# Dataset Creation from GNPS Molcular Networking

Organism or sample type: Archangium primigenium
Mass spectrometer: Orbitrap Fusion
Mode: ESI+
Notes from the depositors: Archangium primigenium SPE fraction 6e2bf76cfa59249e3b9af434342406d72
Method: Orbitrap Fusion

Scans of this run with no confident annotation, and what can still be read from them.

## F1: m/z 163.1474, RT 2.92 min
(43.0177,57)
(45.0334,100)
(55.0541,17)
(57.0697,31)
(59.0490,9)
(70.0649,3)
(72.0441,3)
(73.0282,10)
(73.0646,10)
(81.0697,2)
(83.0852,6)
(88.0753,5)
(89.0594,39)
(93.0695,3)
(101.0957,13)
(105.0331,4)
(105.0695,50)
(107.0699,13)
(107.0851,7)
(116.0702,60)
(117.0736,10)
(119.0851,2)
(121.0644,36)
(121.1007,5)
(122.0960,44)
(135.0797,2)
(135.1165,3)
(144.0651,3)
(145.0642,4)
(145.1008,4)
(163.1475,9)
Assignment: Ion formula probably C12H19+. The call may need more than this one scan. Much of the strong signal is not assigned to this ion.

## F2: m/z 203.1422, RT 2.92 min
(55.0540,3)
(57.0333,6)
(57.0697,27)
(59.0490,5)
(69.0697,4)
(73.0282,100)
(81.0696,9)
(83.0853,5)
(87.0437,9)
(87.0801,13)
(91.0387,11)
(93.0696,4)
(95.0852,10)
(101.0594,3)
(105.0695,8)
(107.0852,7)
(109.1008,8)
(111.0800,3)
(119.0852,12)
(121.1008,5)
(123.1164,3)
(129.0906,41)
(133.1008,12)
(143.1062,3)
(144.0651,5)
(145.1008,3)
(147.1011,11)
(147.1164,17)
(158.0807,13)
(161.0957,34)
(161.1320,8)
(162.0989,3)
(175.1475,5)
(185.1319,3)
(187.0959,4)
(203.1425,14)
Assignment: Composition C14H19O+; not identified further.

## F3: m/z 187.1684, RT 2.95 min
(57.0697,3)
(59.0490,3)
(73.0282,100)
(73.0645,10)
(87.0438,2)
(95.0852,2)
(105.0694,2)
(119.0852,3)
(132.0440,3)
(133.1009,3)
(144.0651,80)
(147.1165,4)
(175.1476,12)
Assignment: Ion C11H23O2+, likely [M+H]+ of C11H22O2; structure open.
Peak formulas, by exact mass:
73.0645 C4H9O+ (C7H14O lost)
73.0282 C3H5O2+ (C8H18 lost)
Candidates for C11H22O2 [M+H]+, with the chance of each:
Undecanoic acid, CCCCCCCCCCC(=O)O 0.30
2-Hexyl-4,5-dimethyl-1,3-dioxolane, CCCCCCC1OC(C)C(C)O1 0.17
other 0.53

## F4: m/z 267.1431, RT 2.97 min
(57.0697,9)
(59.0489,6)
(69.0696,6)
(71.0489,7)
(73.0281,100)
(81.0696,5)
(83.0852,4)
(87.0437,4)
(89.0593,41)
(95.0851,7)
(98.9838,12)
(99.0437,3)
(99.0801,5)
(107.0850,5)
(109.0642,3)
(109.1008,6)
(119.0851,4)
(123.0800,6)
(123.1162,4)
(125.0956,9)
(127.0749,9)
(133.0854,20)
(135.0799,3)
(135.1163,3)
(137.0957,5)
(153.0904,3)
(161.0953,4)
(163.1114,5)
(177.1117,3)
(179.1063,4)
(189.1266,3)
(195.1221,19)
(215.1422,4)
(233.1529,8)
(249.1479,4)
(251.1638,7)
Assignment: Ion C11H23O7+, likely [M+H]+ of C11H22O7; structure open.
Peak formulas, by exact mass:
195.1221 C8H19O5+ (C3H4O2 lost)
137.0957 C9H13O+ (C2H10O6 lost)
133.0854 C6H13O3+ (C5H10O4 lost)
127.0749 C7H11O2+ (C4H12O5 lost)
125.0956 C8H13O+ (C3H10O6 lost)
123.0800 C8H11O+ (C3H12O6 lost)
109.1008 C8H13+ (C3H10O7 lost)
107.0850 C8H11+ (C3H12O7 lost)
99.0801 C6H11O+ (C5H12O6 lost)
95.0851 C7H11+ (C4H12O7 lost)
89.0593 C4H9O2+ (C7H14O5 lost)
83.0852 C6H11+ (C5H12O7 lost)
81.0696 C6H9+ (C5H14O7 lost)
73.0281 C3H5O2+ (C8H18O5 lost)
71.0489 C4H7O+ (C7H16O6 lost)
69.0696 C5H9+ (C6H14O7 lost)
59.0489 C3H7O+
57.0697 C4H9+

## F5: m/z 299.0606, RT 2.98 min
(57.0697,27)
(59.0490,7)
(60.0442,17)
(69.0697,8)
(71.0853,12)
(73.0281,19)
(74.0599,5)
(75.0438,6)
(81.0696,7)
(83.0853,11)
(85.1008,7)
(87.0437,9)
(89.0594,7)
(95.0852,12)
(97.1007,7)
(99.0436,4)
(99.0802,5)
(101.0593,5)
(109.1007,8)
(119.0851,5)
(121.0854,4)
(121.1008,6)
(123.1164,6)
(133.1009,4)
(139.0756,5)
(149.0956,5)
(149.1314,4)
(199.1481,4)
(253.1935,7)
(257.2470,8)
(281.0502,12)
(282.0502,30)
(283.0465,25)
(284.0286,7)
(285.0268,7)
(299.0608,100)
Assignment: Neutral losses: H2O to 281.0502. By mass alone: 99.0436 C5H7O2+, 97.1007 C7H13+, 95.0852 C7H11+, 89.0594 C4H9O2+, 87.0437 C4H7O2+, 85.1008 C6H13+, 83.0853 C6H11+, 81.0696 C6H9+, 75.0438 C3H7O2+, 74.0599 C3H8NO+, 73.0281 C3H5O2+, 71.0853 C5H11+, 69.0697 C5H9+, 60.0442 C2H6NO+, 59.0490 C3H7O+, 57.0697 C4H9+. Possible markers: 89.0594 (polyethylene glycol unit). No confident formula. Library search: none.

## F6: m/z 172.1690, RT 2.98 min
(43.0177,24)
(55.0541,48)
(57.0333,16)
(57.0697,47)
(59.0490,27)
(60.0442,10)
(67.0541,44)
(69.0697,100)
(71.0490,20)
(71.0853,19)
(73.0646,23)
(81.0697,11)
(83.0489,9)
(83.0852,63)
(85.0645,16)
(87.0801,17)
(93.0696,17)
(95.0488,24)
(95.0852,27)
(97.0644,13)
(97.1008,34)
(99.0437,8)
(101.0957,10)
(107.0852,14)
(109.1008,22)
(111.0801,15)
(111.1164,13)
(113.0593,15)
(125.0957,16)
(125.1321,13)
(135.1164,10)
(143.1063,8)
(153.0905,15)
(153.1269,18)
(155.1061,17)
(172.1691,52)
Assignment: Ion C10H22NO+, likely [M+NH4]+ of C10H18O; structure open.
Peak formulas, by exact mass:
172.1691 precursor
125.1321 C9H17+ (CH5NO lost)
111.1164 C8H15+ (C2H7NO lost)
109.1008 C8H13+ (C2H9NO lost)
101.0957 C6H13O+ (C4H9N lost)
97.1008 C7H13+ (C3H9NO lost)
95.0852 C7H11+ (C3H11NO lost)
93.0696 C7H9+ (C3H13NO lost)
87.0801 C5H11O+ (C5H11N lost)
85.0645 C5H9O+ (C5H13N lost)
83.0852 C6H11+ (C4H11NO lost)
83.0489 C5H7O+ (C5H15N lost)
81.0697 C6H9+ (C4H13NO lost)
73.0646 C4H9O+ (C6H13N lost)
71.0853 C5H11+ (C5H11NO lost)
71.0490 C4H7O+ (C6H15N lost)
69.0697 C5H9+ (C5H13NO lost)
67.0541 C5H7+ (C5H15NO lost)
59.0490 C3H7O+ (C7H15N lost)
57.0697 C4H9+ (C6H13NO lost)
57.0333 C3H5O+ (C7H17N lost)
55.0541 C4H7+ (C6H15NO lost)
43.0177 C2H3O+ (C8H19N lost)

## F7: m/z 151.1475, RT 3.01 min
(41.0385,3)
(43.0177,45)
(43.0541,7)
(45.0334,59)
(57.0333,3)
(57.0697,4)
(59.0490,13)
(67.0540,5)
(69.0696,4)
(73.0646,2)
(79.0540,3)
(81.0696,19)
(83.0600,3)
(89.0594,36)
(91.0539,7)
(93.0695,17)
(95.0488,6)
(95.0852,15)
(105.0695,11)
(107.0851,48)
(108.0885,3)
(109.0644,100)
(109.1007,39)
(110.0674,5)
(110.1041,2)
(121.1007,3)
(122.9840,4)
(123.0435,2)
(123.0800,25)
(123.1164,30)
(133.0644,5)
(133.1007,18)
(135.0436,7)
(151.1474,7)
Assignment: Ion formula probably C11H19+. Much of the strong signal is not assigned to this ion.

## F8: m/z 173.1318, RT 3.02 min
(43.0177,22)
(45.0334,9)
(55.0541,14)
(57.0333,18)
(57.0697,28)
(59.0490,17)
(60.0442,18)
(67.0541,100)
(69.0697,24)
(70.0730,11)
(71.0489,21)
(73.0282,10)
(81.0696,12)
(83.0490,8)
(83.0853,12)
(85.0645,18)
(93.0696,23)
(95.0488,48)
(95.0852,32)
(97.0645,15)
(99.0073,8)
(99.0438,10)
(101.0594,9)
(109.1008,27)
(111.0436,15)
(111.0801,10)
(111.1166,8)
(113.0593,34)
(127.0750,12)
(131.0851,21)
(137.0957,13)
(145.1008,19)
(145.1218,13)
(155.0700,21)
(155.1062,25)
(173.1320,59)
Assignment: Composition C13H17+; not identified further.
